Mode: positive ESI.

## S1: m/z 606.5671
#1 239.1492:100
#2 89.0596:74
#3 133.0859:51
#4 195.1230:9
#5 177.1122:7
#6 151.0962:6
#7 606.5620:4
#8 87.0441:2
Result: Tentative composition C35H76NO6+. Observed at 13.9 min.
Peaks:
  606.5620: precursor
  239.1492: C10H23O6+
  195.1230: C8H19O5+
  151.0962: C6H15O4+
Structure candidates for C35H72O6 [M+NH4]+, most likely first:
  0.17 CCCCCCCCCCCCCCCCCCCCCCCCCOCCOCCOCCOCCOCCO (in silico)
  0.83 none of these

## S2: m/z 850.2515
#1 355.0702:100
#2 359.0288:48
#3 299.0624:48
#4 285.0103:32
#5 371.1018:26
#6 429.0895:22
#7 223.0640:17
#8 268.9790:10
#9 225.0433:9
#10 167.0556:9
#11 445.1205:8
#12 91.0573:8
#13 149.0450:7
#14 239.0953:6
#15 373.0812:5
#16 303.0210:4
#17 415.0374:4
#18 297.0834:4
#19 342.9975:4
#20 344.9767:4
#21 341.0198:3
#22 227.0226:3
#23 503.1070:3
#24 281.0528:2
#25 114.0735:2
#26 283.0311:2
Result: Reads as siloxane background ion. Observed at 13.8 min.

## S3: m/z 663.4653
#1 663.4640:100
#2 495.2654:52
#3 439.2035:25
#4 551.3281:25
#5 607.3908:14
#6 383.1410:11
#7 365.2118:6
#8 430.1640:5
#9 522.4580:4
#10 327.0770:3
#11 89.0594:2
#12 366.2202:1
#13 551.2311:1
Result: Tentative composition C33H68NaO11+. This ion alone may not settle the call. Some main peaks are unassigned, so the spectrum may be mixed. Observed at 13.9 min.

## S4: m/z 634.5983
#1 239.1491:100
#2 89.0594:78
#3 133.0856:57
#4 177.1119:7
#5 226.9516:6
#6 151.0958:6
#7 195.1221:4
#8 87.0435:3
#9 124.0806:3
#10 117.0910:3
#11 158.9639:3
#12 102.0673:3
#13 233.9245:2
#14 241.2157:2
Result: Small ions: 133.0856 C6H13O3+, 89.0594 C4H9O2+. Possible markers: 133.0856 (polyethylene glycol unit), 89.0594 (polyethylene glycol unit). Observed at 13.9 min.

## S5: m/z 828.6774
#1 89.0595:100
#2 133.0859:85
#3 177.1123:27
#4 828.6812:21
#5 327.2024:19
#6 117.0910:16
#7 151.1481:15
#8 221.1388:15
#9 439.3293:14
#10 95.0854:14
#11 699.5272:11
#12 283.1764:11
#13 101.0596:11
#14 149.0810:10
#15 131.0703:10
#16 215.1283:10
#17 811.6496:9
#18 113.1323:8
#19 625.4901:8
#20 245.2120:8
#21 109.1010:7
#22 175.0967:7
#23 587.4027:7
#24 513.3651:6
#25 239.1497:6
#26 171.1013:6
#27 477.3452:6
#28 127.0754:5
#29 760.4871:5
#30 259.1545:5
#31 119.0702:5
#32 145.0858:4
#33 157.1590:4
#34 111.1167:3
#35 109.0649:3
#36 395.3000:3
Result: Small ions: 151.1481 C11H19+, 133.0859 C6H13O3+, 131.0703 C6H11O3+, 127.0754 C7H11O2+, 117.0910 C6H13O2+, 113.1323 C8H17+, 109.1010 C8H13+, 101.0596 C5H9O2+, 95.0854 C7H11+, 89.0595 C4H9O2+. Possible markers: 133.0859 (polyethylene glycol unit), 89.0595 (polyethylene glycol unit). Observed at 13.7 min.

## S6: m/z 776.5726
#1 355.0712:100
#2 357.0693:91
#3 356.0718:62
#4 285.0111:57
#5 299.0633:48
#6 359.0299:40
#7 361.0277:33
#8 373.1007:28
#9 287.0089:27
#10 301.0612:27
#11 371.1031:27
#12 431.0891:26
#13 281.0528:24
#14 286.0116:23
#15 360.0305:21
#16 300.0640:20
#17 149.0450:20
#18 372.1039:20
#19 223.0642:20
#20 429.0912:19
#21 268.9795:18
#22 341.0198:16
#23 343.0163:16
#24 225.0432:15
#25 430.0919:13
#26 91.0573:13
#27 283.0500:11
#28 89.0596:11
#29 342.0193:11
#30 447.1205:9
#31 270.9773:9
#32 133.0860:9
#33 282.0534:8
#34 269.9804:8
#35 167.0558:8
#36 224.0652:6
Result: Small ions: 133.0860 C6H13O3+, 89.0596 C4H9O2+. Observed at 13.8 min.

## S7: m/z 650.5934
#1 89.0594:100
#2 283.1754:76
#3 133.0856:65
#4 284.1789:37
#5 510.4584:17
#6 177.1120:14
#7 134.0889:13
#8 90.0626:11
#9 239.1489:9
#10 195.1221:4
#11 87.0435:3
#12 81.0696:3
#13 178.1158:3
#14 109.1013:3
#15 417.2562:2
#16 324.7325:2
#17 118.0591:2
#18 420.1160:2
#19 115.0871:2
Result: Tentative composition C37H80NO7+. Observed at 13.9 min.
Peaks:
  283.1754: C12H27O7+
  239.1489: C10H23O6+
  195.1221: C8H19O5+
Structure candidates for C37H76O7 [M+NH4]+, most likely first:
  0.21 CCCCCCCCCCCCCCCCCCCCCCCCCOCCOCCOCCOCCOCCOCCO (in silico)
  0.79 none of these

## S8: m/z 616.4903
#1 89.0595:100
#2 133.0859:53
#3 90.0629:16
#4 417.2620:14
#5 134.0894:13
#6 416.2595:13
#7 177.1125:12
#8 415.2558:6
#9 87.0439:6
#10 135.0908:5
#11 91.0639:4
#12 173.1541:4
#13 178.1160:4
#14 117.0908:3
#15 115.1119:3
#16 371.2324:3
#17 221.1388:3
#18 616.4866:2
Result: Small ions: 133.0859 C6H13O3+, 89.0595 C4H9O2+, 87.0439 C4H7O2+. Possible markers: 133.0859 (polyethylene glycol unit), 89.0595 (polyethylene glycol unit). Observed at 13.7 min.

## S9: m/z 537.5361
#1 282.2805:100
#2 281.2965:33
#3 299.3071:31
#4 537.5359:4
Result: The ion is C34H69N2O2+. A better scan would help confirm this. Observed at 13.9 min.

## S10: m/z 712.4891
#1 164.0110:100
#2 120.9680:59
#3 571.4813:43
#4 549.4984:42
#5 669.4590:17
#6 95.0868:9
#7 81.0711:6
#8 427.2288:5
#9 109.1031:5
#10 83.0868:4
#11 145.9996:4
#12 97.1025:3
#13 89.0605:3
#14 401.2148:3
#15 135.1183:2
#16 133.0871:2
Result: Ion C37H72NNaO8P+, likely [M+Na]+ of C37H72NO8P; structure open. Observed at 14.0 min.
Peaks:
  571.4813: C32H69NaO4P+
  549.4984: C32H70O4P+
  120.9680: C2H2O4P+

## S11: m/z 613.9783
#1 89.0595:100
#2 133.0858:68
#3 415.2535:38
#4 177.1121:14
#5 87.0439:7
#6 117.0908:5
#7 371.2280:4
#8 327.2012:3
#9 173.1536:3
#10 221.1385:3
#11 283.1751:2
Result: Small ions: 133.0858 C6H13O3+, 117.0908 C6H13O2+, 89.0595 C4H9O2+, 87.0439 C4H7O2+. Possible markers: 133.0858 (polyethylene glycol unit), 89.0595 (polyethylene glycol unit). Observed at 13.7 min.

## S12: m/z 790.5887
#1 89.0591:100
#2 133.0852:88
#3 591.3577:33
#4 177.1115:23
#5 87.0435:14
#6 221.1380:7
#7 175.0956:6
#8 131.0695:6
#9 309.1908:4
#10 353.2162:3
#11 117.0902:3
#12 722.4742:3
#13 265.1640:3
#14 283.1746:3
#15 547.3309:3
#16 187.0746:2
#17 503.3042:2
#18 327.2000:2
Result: Ion C39H84NO14+, likely [M+NH4]+ of C39H80O14; structure open. Observed at 13.8 min.
Peaks:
  591.3577: C26H55O14+
  221.1380: C10H21O5+
  177.1115: C8H17O4+
  175.0956: C8H15O4+
  133.0852: C6H13O3+
  131.0695: C6H11O3+
  89.0591: C4H9O2+
  87.0435: C4H7O2+
Structure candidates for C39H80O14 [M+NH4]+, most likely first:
  0.30 CCCCCCCCCCCCCOCCOCCOCCOCCOCCOCCOCCOCCOCCOCCOCCOCCOCCO
  0.04 CCCCCCCCCCCC(C)OCCOCCOCCOCCOCCOCCOCCOCCOCCOCCOCCOCCOCCO (in silico)
  0.04 CC(C)CCCCCCCCCCOCCOCCOCCOCCOCCOCCOCCOCCOCCOCCOCCOCCOCCO
  0.62 none of these

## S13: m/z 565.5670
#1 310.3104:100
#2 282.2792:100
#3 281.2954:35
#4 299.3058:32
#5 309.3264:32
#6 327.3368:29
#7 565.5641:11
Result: [M+H]+ of C36H72N2O2; probably N-[2-(hexadecanoylamino)ethyl]octadecanamide, CCCCCCCCCCCCCCCCCC(=O)NCCNC(=O)CCCCCCCCCCCCCCC or a near isomer. Likely class: Fatty Acyls. Observed at 13.8 min.
Peaks:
  565.5641: precursor
  327.3368: C20H43N2O+
  310.3104: C20H40NO+
  309.3264: C20H41N2+
  299.3058: C18H39N2O+
  282.2792: C18H36NO+
  281.2954: C18H37N2+
Structure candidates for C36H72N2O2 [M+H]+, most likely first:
  0.73 N-[2-(hexadecanoylamino)ethyl]octadecanamide, CCCCCCCCCCCCCCCCCC(=O)NCCNC(=O)CCCCCCCCCCCCCCC
  0.27 none of these

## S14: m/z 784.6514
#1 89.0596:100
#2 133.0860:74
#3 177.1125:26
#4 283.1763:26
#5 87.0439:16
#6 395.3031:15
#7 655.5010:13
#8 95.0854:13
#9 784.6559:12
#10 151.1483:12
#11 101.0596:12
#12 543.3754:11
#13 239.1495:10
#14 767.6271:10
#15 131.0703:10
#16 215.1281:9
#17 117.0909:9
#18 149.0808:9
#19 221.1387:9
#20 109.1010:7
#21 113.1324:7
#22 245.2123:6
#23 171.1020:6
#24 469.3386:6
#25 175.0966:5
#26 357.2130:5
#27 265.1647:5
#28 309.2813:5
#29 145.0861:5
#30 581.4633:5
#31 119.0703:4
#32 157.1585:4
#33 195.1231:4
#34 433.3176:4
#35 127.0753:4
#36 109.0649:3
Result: Ion C42H90NO11+, likely [M+NH4]+ of C42H86O11; structure open. Observed at 13.8 min.
Peaks:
  784.6559: precursor
  767.6271: C42H87O11+
  655.5010: C34H71O11+
  581.4633: C31H65O9+
  543.3754: C26H55O11+
  469.3386: C23H49O9+
  395.3031: C23H41NO4+•
  357.2130: C15H33O9+
  265.1647: C12H25O6+
  239.1495: C10H23O6+
  215.1281: C11H19O4+
  195.1231: C8H19O5+
  175.0966: C8H15O4+
  171.1020: C9H15O3+
  157.1585: C10H21O+
  151.1483: C11H19+
  149.0808: C6H13O4+
  145.0861: C7H13O3+
  131.0703: C6H11O3+
  119.0703: C5H11O3+
  117.0909: C6H13O2+
  113.1324: C8H17+
  109.1010: C8H13+
  101.0596: C5H9O2+
  95.0854: C7H11+
  87.0439: C4H7O2+

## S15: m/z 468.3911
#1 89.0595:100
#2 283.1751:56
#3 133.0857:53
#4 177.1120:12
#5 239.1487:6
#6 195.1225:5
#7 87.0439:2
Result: Ion C24H54NO7+, likely [M+NH4]+ of C24H50O7; structure open. Observed at 13.9 min.
Peaks:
  283.1751: C12H27O7+
  239.1487: C10H23O6+
  195.1225: C8H19O5+
Structure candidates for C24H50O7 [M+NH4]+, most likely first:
  0.38 Hexaethylene glycol monododecyl ether, CCCCCCCCCCCCOCCOCCOCCOCCOCCOCCO
  0.05 CCCCCCCCCCC(C)OCCOCCOCCOCCOCCOCCO (in silico)
  0.57 none of these

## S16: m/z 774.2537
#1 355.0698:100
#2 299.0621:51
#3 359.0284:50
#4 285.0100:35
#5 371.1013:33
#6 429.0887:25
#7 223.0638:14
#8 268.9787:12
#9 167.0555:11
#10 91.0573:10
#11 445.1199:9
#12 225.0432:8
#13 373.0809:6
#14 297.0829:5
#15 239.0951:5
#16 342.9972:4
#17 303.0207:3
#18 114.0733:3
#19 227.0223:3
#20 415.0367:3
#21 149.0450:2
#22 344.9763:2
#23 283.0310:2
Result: Reads as siloxane background ion. Observed at 13.7 min.

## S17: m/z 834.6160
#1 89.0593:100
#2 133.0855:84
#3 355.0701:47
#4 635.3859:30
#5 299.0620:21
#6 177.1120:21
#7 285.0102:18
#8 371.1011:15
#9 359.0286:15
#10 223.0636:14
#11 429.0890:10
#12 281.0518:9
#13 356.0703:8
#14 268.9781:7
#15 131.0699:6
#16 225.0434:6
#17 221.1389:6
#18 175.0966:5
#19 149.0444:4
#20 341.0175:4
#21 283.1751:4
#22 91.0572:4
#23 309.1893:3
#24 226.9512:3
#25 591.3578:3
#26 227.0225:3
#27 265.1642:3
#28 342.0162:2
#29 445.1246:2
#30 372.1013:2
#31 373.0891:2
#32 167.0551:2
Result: Ion C41H88NO15+, likely [M+NH4]+ of C41H84O15; structure open. Observed at 13.7 min.
Peaks:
  635.3859: C28H59O15+
  355.0701: C8H19O15+
  299.0620: C9H15O11+
  223.0636: C14H9NO2+•
  221.1389: C10H21O5+
  177.1120: C8H17O4+
  175.0966: C8H15O4+
  149.0444: C5H9O5+
  133.0855: C6H13O3+
  131.0699: C6H11O3+
  89.0593: C4H9O2+
Structure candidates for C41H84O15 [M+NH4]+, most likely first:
  0.38 CCCCCCCCCCCCCOCCOCCOCCOCCOCCOCCOCCOCCOCCOCCOCCOCCOCCOCCO
  0.62 none of these

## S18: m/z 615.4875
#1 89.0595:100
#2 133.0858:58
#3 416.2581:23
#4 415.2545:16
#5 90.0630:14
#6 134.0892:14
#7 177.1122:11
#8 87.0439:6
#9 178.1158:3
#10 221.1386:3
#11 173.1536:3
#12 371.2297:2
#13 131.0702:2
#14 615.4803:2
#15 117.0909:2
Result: Tentative composition C31H68NO10+. What was isolated is the M+1 isotope of that ion. Observed at 13.7 min.

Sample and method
Organism: Burkholderia
MS platform: Orbitrap ID-X
Medium: M9
Method: Orbitrap ID-X LC-MS/MS
Extract: methanol pellet extraction
Study: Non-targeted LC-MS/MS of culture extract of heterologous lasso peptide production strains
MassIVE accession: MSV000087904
